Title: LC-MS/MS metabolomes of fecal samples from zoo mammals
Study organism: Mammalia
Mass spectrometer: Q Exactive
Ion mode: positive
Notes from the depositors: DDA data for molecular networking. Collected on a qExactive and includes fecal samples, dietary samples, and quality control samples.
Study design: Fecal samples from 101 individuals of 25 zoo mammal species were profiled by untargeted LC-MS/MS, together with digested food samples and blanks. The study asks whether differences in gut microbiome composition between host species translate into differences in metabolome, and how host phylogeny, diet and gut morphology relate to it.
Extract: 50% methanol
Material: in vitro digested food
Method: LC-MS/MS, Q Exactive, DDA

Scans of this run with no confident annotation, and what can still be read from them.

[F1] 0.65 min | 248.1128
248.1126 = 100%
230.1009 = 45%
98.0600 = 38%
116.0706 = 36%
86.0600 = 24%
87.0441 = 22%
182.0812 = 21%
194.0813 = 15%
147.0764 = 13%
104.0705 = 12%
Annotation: Composition C10H18NO6+; not identified further. Confidence 1.00.
Peak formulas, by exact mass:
- 248.1126 C10H18NO6+ precursor
- 194.0813 C10H12NO3+
- 182.0812 C9H12NO3+
- 116.0706 C5H10NO2+
- 104.0705 C4H10NO2+
- 98.0600 C5H8NO+
- 87.0441 C4H7O2+
- 86.0600 C4H8NO+

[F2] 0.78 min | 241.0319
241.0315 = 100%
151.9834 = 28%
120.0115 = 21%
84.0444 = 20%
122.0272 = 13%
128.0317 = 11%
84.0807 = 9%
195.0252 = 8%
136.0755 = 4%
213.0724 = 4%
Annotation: [M+H]+ of C6H12N2O4S2, probably Cystine, NC(CSSCC(N)C(=O)O)C(=O)O. Confidence 0.71.
Ranked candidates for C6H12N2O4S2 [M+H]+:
- Cystine, NC(CSSCC(N)C(=O)O)C(=O)O: 0.71
- NC(CSSCC(N)C(=O)O)OC=O: 0.04
- other: 0.25
Peak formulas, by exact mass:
- 241.0315 C6H13N2O4S2+ precursor
- 195.0252 C5H11N2O2S2+
- 151.9834 C3H6NO2S2+
- 122.0272 C3H8NO2S+
- 120.0115 C3H6NO2S+
- 84.0807 C5H10N+
- 84.0444 C4H6NO+

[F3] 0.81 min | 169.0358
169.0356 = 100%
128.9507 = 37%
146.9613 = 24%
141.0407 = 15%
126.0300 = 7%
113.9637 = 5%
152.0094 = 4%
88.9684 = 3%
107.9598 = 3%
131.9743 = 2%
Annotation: [M+H]+ of C5H4N4O3, probably Uric acid, O=c1[nH]c(=O)c2[nH]c(O)nc2[nH]1.

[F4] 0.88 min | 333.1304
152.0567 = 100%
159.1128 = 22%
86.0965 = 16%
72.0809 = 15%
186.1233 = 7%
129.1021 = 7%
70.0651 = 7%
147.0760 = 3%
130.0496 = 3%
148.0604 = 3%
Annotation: By mass alone: 159.1128 C7H15N2O2+, 129.1021 C6H13N2O+, 86.0965 C5H12N+, 72.0809 C4H10N+, 70.0651 C4H8N+. Commonly read as 86.0965 (leucine or isoleucine immonium), though other structures fit. Tentative formulas, best first: C14H17N6O4+ (score 0.46, explains 100%). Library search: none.

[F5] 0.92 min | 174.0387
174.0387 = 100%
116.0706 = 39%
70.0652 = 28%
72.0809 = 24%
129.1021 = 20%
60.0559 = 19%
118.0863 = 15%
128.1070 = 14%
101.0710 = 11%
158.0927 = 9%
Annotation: Composition C5H5N5NaO+; not identified further. This ion alone may not settle the call. Some main peaks are unassigned, so the spectrum may be mixed.

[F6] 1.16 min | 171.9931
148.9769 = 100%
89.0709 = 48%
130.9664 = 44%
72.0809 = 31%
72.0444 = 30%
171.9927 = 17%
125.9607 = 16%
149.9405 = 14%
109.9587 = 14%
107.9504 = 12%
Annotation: Likely inorganic or metal-containing ion. Confidence 0.80.

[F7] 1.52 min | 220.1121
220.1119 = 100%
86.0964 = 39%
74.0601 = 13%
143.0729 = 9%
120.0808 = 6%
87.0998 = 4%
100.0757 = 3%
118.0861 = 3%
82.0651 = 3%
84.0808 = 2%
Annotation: Composition C16H14N+; not identified further.

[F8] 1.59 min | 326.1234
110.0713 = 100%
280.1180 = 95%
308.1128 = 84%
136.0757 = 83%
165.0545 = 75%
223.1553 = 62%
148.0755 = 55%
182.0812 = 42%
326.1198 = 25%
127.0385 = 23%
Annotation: Tentative composition C15H20NO7+. Confidence 0.58.
Peak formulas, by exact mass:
- 326.1198 C15H20NO7+ precursor
- 308.1128 C15H18NO6+
- 280.1180 C14H18NO5+
- 182.0812 C9H12NO3+
- 165.0545 C9H9O3+
- 148.0755 C9H10NO+
- 136.0757 C8H10NO+
- 127.0385 C6H7O3+
